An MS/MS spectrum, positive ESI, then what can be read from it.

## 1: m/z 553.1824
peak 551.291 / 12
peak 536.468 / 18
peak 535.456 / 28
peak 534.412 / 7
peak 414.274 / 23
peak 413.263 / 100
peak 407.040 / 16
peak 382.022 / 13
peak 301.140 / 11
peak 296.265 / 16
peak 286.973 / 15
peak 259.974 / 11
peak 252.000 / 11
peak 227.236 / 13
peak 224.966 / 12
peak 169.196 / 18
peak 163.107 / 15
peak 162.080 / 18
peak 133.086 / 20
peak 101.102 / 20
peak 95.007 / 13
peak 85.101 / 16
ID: Small ions: 169.196 C12H25+, 85.101 C6H13+. No confident formula. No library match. RT 8.4 min.

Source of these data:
Source: Homo sapiens
Instrument: maXis
Material: facial skin swab
Extract: ethanol-water 1:1
Method: C18 reverse phase, ESI positive, maXis
Clinical group: healthy
Dataset: Shiseido skin samples
